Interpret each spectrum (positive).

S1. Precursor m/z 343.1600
60.045=0.052 <C2H6NO+>
81.070=0.077 <C6H9+>
83.086=0.050 <C6H11+>
93.070=0.052 <C7H9+>
95.086=0.066 <C7H11+>
97.101=0.101 <C7H13+>
105.070=0.043 <C8H9+>
107.086=0.047 <C8H11+>
119.086=0.090 <C9H11+>
131.086=0.048 <C10H11+>
133.101=0.238 <C10H13+>
145.101=0.225 <C11H13+ loss of C6H11N2NaO4>
147.117=0.040
159.117=0.123 <C12H15+ loss of C5H9N2NaO4>
215.180=1.000 <C16H23+ loss of CHN2NaO4>
216.183=0.172
261.185=0.050
282.206=0.052
289.179=0.049
297.152=0.137
315.166=0.043 <C16H24N2NaO3+ loss of CO>
343.163=0.833 <precursor>
Annotation?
C17H24N2NaO4+; most likely C17H24N2O4 as [M+Na]+. No structure assigned. This ion alone may not settle the call. Eluted at 3.1 min.

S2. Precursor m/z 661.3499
126.091=0.331 <C7H12NO+>
137.060=0.218 <C8H9O2+>
166.086=0.613 <C9H12NO2+>
180.102=0.449 <C10H14NO2+>
194.081=0.223 <C10H12NO3+>
209.128=0.165 <C11H17N2O2+>
211.144=0.277 <C11H19N2O2+>
230.101=0.246 <C10H16NO5+>
266.103=0.469 <C13H16NO5+>
289.154=0.202 <C16H21N2O3+>
290.101=0.178 <C15H16NO5+>
291.170=0.205 <C16H23N2O3+>
294.097=0.521 <C14H16NO6+>
303.169=0.349 <C17H23N2O3+>
305.185=0.251
317.138=0.190
367.209=0.286
431.182=0.390 <C22H27N2O7+>
433.197=1.000 <C22H29N2O7+>
434.200=0.240
500.242=0.273
518.248=0.230 <C26H36N3O8+ loss of C7H13NO2>
Identity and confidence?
Tentative composition C33H49N4O10+. Eluted at 3.1 min.

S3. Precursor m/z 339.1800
55.055=0.187 <C4H7+>
81.070=0.302 <C6H9+>
83.086=0.355 <C6H11+>
95.085=0.256 <C7H11+>
107.086=0.260 <C8H11+>
109.101=0.274 <C8H13+>
121.101=0.243 <C9H13+>
126.091=0.697
133.101=0.216 <C10H13+>
135.117=0.250 <C10H15+>
145.101=0.235 <C11H13+ loss of C7H14O6>
147.117=0.220 <C11H15+ loss of C7H12O6>
196.097=0.484
215.107=0.283
255.210=0.238
259.133=0.317 <C16H19O3+ loss of C2H8O3>
273.221=0.331
285.221=0.191
291.231=0.465
303.231=0.394
323.149=0.311 <C17H23O6+ loss of CH4>
339.178=1.000 <precursor>
What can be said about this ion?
Tentative composition C18H27O6+. This ion alone may not settle the call. Eluted at 3.1 min.

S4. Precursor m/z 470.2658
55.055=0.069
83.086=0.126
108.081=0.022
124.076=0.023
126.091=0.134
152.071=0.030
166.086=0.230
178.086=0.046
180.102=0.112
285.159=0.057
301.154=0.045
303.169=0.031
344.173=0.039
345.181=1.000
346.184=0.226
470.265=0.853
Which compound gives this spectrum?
By mass alone: 83.086 C6H11+, 55.055 C4H7+. No confident formula. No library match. Eluted at 3.1 min.

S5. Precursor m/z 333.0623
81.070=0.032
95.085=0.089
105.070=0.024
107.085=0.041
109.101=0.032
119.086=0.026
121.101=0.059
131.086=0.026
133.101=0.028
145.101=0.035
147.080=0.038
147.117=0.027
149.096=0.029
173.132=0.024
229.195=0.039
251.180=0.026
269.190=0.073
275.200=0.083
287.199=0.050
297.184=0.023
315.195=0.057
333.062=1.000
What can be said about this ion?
The ion is C12H14N4NaO4S+. This ion alone may not settle the call. Eluted at 3.1 min.

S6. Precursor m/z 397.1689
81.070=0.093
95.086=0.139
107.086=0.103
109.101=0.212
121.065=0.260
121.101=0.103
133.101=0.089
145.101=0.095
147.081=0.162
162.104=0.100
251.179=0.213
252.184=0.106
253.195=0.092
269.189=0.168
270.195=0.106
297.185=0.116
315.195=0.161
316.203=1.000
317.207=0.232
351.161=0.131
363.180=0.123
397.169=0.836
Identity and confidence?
Neutral losses: H2S to 363.180. By mass alone: 133.101 C10H13+, 121.101 C9H13+, 109.101 C8H13+, 107.086 C8H11+, 95.086 C7H11+, 81.070 C6H9+. Candidate ion formulas, none certain: C20H29O6S+ (score 0.11, explains 86%). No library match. Eluted at 3.1 min.

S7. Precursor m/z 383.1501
104.962=0.069 <H2NaO3S+>
107.086=0.090 <C8H11+>
131.086=0.068 <C10H11+>
133.101=0.068 <C10H13+>
151.075=0.068 <C9H11O2+>
159.117=0.085 <C12H15+>
167.107=0.119 <C10H15O2+>
215.180=0.226 <C16H23+ loss of CH5NaO6S>
255.174=0.070
283.167=1.000
284.170=0.240
285.183=0.178 <C17H26NaO2+ loss of H2O4S>
301.180=0.139 <C17H26NaO3+ loss of H2O3S>
303.195=0.071 <C17H28NaO3+ loss of SO3>
319.134=0.103 <C16H24NaO3S+ loss of CH2O2 + H2O>
329.174=0.076
331.190=0.083
347.186=0.123
365.140=0.810 <C17H26NaO5S+ loss of H2O>
365.192=0.090
366.143=0.178
383.151=0.160 <precursor>
Which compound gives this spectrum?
Tentative composition C17H28NaO6S+. Eluted at 3.1 min.

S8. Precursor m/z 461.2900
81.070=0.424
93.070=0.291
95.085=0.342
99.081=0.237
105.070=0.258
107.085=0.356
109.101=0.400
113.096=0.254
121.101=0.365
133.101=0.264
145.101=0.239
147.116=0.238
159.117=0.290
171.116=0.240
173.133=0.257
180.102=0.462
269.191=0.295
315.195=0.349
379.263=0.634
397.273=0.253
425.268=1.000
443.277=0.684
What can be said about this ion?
Neutral losses: H2O to 443.277, 2 H2O to 425.268, CH2O2 + H2O to 397.273. By mass alone: 173.133 C13H17+, 159.117 C12H15+, 145.101 C11H13+, 133.101 C10H13+, 121.101 C9H13+, 109.101 C8H13+, 107.085 C8H11+, 105.070 C8H9+, 95.085 C7H11+, 93.070 C7H9+, 81.070 C6H9+. Candidate ion formulas, none certain: C28H37N4O2+ (score 0.30, explains 100%). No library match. Eluted at 3.2 min.

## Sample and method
Organism: Rattus norvegicus
Acquired on: Q Exactive
Sample metadata: material: feces
Data set: ONR RatStudy
Tags: Sleep Deprivation
